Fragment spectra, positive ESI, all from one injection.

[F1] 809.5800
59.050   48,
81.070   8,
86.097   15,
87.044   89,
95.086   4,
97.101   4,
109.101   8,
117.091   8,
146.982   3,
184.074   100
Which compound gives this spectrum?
Low-mass fragments fit 109.101 C8H13+, 87.044 C4H7O2+, 86.097 C5H12N+, 81.070 C6H9+, 59.050 C3H7O+. Retention 7.3 min.

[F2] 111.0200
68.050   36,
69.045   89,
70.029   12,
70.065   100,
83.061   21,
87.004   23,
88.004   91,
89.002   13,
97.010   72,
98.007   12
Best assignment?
No confident match or formula. Retention 7.5 min.

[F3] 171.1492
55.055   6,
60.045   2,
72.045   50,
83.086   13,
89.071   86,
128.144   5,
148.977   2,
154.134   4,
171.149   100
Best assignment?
Likely formula C9H18N2O ([M+H]+, ion C9H19N2O+). Estimated probability 0.89. Retention 7.6 min.
Candidates for C9H18N2O [M+H]+, with the chance of each: 3-Cyclohexyl-1,1-dimethylurea, CN(C)C(=O)NC1CCCCC1 0.28 | other 0.72
Assigned peaks: 55.055 C4H7+ (C5H12N2O lost) | 72.045 C3H6NO+ (C6H13N lost) | 83.086 C6H11+ (C3H8N2O lost) | 89.071 C3H9N2O+ (C6H10 lost) | 128.144 C8H18N+ (HNCO lost) | 171.149 C9H19N2O+ precursor

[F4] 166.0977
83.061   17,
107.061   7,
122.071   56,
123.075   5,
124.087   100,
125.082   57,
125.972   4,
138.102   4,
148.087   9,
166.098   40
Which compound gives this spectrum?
Likely formula C8H11N3O ([M+H]+, ion C8H12N3O+). Estimated probability 0.88. Retention 7.0 min.
Candidates for C8H11N3O [M+H]+, with the chance of each: N-[(2-methylpyrimidin-4-yl)methyl]acetamide, CC(=O)NCc1ccnc(C)n1 0.05 | CC(=O)Cc1cnc(C)nc1N (in silico) 0.05 | Cc1ncc(CCC=O)c(N)n1 (in silico) 0.03 | other 0.87
Assigned peaks: 83.061 C4H7N2+ (C4H5NO lost) | 107.061 C6H7N2+ (C2H5NO lost) | 122.071 C6H8N3+ (C2H4O lost) | 124.087 C6H10N3+ (C2H2O lost) | 138.102 C7H12N3+ (CO lost) | 148.087 C8H10N3+ (H2O lost) | 166.098 C8H12N3O+ precursor

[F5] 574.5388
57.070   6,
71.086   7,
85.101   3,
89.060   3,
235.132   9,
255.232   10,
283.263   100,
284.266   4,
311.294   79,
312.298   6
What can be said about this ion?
Candidate ion formulas, none certain: C34H72NO5+ (score 0.58, explains 86%). The first would be C34H68O5 as [M+NH4]+. If C34H72NO5+: peaks explained: 311.294 C20H39O2+, 283.263 C18H35O2+, 255.232 C16H31O2+, 71.086 C5H11+, 57.070 C4H9+. Retention 7.6 min.

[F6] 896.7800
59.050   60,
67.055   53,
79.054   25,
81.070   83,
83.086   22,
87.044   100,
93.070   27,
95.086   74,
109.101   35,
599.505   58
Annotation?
Low-mass fragments fit 109.101 C8H13+, 95.086 C7H11+, 93.070 C7H9+, 87.044 C4H7O2+, 83.086 C6H11+, 81.070 C6H9+, 79.054 C6H7+, 67.055 C5H7+, 59.050 C3H7O+. Retention 7.6 min.

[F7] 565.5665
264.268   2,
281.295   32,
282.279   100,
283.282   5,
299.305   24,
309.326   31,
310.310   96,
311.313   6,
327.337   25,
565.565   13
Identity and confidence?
Likely N-[2-(hexadecanoylamino)ethyl]octadecanamide, CCCCCCCCCCCCCCCCCC(=O)NCCNC(=O)CCCCCCCCCCCCCCC or a close isomer (C36H72N2O2, [M+H]+). Likely class: Fatty Acyls. Estimated probability 0.73. Retention 7.2 min.
Candidates for C36H72N2O2 [M+H]+, with the chance of each: N-[2-(hexadecanoylamino)ethyl]octadecanamide, CCCCCCCCCCCCCCCCCC(=O)NCCNC(=O)CCCCCCCCCCCCCCC 0.73 | other 0.27
Assigned peaks: 281.295 C18H37N2+ | 282.279 C18H36NO+ | 299.305 C18H39N2O+ | 309.326 C20H41N2+ | 310.310 C20H40NO+ | 327.337 C20H43N2O+ | 565.565 C36H73N2O2+ precursor

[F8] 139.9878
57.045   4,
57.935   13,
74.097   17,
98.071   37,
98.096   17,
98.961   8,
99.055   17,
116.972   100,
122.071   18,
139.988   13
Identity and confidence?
Likely nickel adduct ion: NiC4H6N2+. Estimated probability 0.60. Retention 7.7 min.

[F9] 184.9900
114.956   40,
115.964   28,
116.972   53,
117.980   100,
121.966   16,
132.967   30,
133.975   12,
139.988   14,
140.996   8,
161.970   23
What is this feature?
Likely inorganic or metal-containing ion. Estimated probability 0.80. Retention 7.7 min.

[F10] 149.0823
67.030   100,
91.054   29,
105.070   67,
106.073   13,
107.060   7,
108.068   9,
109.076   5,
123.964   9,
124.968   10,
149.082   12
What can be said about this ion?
The ion is C7H9N4+. Retention 7.6 min.

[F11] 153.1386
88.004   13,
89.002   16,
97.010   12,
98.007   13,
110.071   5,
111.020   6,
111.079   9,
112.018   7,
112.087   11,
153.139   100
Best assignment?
The ion is C9H17N2+. This scan alone may not settle the call. Retention 7.4 min.

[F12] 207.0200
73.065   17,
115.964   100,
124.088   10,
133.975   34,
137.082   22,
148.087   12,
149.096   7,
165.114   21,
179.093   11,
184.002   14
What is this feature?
Unknown. Retention 7.1 min.

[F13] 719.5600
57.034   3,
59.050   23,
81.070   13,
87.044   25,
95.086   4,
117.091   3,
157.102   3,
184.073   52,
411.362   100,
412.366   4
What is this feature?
Low-mass fragments fit 87.044 C4H7O2+, 81.070 C6H9+, 59.050 C3H7O+. Candidate ion formulas, none certain: C47H75O5+ (score 0.33, explains 88%). Retention 7.4 min.

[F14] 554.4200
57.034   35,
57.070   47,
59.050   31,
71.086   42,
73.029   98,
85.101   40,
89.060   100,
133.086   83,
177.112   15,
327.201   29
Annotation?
Low-mass fragments fit 89.060 C4H9O2+, 85.101 C6H13+, 73.029 C3H5O2+, 71.086 C5H11+, 59.050 C3H7O+, 57.070 C4H9+, 57.034 C3H5O+. Often a marker: 89.060 (polyethylene glycol unit); isomers are possible. Retention 7.6 min.

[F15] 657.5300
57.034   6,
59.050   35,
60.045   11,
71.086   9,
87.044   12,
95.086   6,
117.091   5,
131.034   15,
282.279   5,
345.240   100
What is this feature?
Low-mass fragments fit 95.086 C7H11+, 87.044 C4H7O2+, 71.086 C5H11+, 60.045 C2H6NO+, 59.050 C3H7O+, 57.034 C3H5O+. Retention 7.1 min.

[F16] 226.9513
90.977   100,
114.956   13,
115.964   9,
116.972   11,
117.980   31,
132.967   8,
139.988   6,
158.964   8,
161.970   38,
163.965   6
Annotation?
Likely inorganic or metal-containing ion. Estimated probability 0.80. Retention 7.5 min.

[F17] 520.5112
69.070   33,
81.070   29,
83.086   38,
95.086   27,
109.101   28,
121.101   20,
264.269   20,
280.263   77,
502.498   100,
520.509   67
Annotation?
Likely formula C34H67NO3 ([M+H-H2O]+, ion C34H66NO2+). Estimated probability 0.72. Retention 7.5 min.
Assigned peaks: 69.070 C5H9+ | 81.070 C6H9+ | 83.086 C6H11+ | 95.086 C7H11+ | 109.101 C8H13+ | 264.269 C18H34N+ | 280.263 C18H34NO+ | 502.498 C34H64NO+ (H2O lost) | 520.509 C34H66NO2+ precursor

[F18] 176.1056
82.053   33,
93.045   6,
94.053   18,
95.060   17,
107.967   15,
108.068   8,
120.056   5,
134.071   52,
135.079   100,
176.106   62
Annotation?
Unassigned. Retention 7.5 min.

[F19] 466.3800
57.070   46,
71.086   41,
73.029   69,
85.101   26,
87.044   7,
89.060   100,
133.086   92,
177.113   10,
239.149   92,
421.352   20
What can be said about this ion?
Low-mass fragments fit 89.060 C4H9O2+, 87.044 C4H7O2+, 85.101 C6H13+, 73.029 C3H5O2+, 71.086 C5H11+, 57.070 C4H9+. Often a marker: 89.060 (polyethylene glycol unit); isomers are possible. Retention 7.4 min.

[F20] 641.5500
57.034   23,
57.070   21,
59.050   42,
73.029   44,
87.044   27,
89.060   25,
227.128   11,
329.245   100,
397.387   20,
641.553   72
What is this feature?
Tentatively 10-icosanoyloxyicosa-11,14-dienoic acid, CCCCCC=CCC=CC(CCCCCCCCC(=O)O)OC(=O)CCCCCCCCCCCCCCCCCCC or a related isomer (C40H74O4, [M+Na]+). Estimated probability 0.51. Retention 7.5 min.
Candidates for C40H74O4 [M+Na]+, with the chance of each: 10-icosanoyloxyicosa-11,14-dienoic acid, CCCCCC=CCC=CC(CCCCCCCCC(=O)O)OC(=O)CCCCCCCCCCCCCCCCCCC 0.51 | other 0.49
Assigned peaks: 57.034 C3H5O+ | 57.070 C4H9+ | 59.050 C3H7O+ | 73.029 C3H5O2+ | 87.044 C4H7O2+ | 227.128 C12H19O4+ | 329.245 C20H34NaO2+ | 641.553 C40H74NaO4+ precursor

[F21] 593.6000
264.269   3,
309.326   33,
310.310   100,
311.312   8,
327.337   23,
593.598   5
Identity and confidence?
Likely CCCCCCCCCCCCCCCCCC(=O)NCCNC(=O)CCCCCCCCCCCCCCCCC or a close isomer (C38H76N2O2, [M+H]+). Likely class: Fatty Acyls. Estimated probability 0.75. Retention 7.3 min.
Candidates for C38H76N2O2 [M+H]+, with the chance of each: CCCCCCCCCCCCCCCCCC(=O)NCCNC(=O)CCCCCCCCCCCCCCCCC 0.75 | other 0.25
Assigned peaks: 309.326 C20H41N2+ | 310.310 C20H40NO+ | 327.337 C20H43N2O+ | 593.598 C38H77N2O2+ precursor

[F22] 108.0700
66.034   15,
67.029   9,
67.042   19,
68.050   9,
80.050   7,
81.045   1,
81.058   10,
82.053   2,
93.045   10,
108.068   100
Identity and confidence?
Low-mass fragments fit 93.045 C5H5N2+, 81.045 C4H5N2+, 80.050 C5H6N+, 68.050 C4H6N+, 67.029 C3H3N2+, 66.034 C4H4N+. Retention 7.5 min.

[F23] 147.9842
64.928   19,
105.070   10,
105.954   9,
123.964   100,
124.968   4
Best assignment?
Likely inorganic or metal-containing ion. Estimated probability 0.80. Retention 7.5 min.

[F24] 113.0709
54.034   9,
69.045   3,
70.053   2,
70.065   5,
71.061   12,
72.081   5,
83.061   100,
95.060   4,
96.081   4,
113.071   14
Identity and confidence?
Likely formula C5H8N2O ([M+H]+, ion C5H9N2O+). Estimated probability 0.76. Retention 7.1 min.
Assigned peaks: 54.034 C3H4N+ (C2H5NO lost) | 70.065 C4H8N+ (HNCO lost) | 71.061 C3H7N2+ (C2H2O lost) | 83.061 C4H7N2+ (CH2O lost) | 95.060 C5H7N2+ (H2O lost) | 113.071 C5H9N2O+ precursor

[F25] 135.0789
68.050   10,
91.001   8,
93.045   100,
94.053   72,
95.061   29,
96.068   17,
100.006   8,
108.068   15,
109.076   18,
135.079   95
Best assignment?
Neutral losses: HCN to 108.068. Low-mass fragments fit 95.061 C5H7N2+, 93.045 C5H5N2+, 68.050 C4H6N+. Retention 7.5 min.

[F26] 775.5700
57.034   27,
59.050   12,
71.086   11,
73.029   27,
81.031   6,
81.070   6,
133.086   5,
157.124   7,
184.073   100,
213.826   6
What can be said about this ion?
Low-mass fragments fit 81.070 C6H9+, 73.029 C3H5O2+, 71.086 C5H11+, 59.050 C3H7O+, 57.034 C3H5O+. Retention 7.1 min.

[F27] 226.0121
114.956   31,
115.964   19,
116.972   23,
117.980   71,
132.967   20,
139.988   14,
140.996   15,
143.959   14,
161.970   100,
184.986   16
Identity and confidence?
Likely inorganic or metal-containing ion. Estimated probability 0.80. Retention 7.0 min.

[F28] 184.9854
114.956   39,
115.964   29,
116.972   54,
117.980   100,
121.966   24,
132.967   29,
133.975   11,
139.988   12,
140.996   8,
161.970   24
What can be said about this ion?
Likely inorganic or metal-containing ion. Estimated probability 0.80. Retention 7.5 min.

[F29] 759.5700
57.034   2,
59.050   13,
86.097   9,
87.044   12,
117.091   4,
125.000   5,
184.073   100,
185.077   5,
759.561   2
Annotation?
Low-mass fragments fit 87.044 C4H7O2+, 86.097 C5H12N+, 59.050 C3H7O+. Retention 7.4 min.

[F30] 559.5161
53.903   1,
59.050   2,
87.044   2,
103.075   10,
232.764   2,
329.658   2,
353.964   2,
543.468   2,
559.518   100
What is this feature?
Tentatively N-[2-(hexadecanoylamino)ethyl]hexadecanamide, CCCCCCCCCCCCCCCC(=O)NCCNC(=O)CCCCCCCCCCCCCCC or a related isomer (C34H68N2O2, [M+Na]+). Likely class: Fatty Acyls. Another ion of the same compound would help confirm this. Estimated probability 0.68. Retention 7.5 min.
Assigned peaks: 59.050 C3H7O+ | 87.044 C4H7O2+ | 103.075 C5H11O2+ | 559.518 C34H68N2NaO2+ precursor

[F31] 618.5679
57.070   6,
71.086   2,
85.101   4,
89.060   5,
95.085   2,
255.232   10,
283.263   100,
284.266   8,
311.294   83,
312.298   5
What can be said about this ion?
Best ion formula, uncertain: C36H76NO6+. This scan alone may not settle the call. Estimated probability 0.71. Retention 7.3 min.
Candidates for C36H72O6 [M+NH4]+, with the chance of each: 2-[2-[2-(2-dodecoxyethoxy)ethoxy]ethoxy]ethyl hexadecanoate, CCCCCCCCCCCCCCCC(=O)OCCOCCOCCOCCOCCCCCCCCCCCC 0.16 | CCCCCCCCCCCCCCCCCCCCCCCCCCCC(=O)OCCOCCOCCOCCO (in silico) 0.06 | other 0.78
Assigned peaks: 57.070 C4H9+ | 85.101 C6H13+ | 255.232 C16H31O2+ | 283.263 C18H35O2+ | 311.294 C20H39O2+

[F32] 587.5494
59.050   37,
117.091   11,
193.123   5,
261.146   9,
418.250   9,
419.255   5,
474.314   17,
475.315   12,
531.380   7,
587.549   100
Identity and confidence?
Best ion formula, uncertain: C36H72N2NaO2+. Another ion of the same compound would help confirm this. Retention 7.1 min.

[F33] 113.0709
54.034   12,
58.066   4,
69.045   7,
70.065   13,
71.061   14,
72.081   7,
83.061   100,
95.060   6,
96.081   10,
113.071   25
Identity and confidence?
Likely formula C5H8N2O ([M+H]+, ion C5H9N2O+). Estimated probability 0.78. Retention 7.6 min.
Assigned peaks: 54.034 C3H4N+ (C2H5NO lost) | 69.045 C3H5N2+ (C2H4O lost) | 70.065 C4H8N+ (HNCO lost) | 71.061 C3H7N2+ (C2H2O lost) | 83.061 C4H7N2+ (CH2O lost) | 95.060 C5H7N2+ (H2O lost) | 113.071 C5H9N2O+ precursor

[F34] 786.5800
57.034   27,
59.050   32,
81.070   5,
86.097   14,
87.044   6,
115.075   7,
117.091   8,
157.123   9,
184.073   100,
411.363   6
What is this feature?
Low-mass fragments fit 87.044 C4H7O2+, 86.097 C5H12N+, 59.050 C3H7O+, 57.034 C3H5O+. Retention 7.1 min.

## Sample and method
Organism or sample type: Homo sapiens
Mass spectrometer: Q Exactive
Material: arm skin
Extract: ethanol-water (9:1)
Method: C18 positive ESI, Q Exactive
Clinical group: healthy
Project: Amerindians UrbanizationGradient
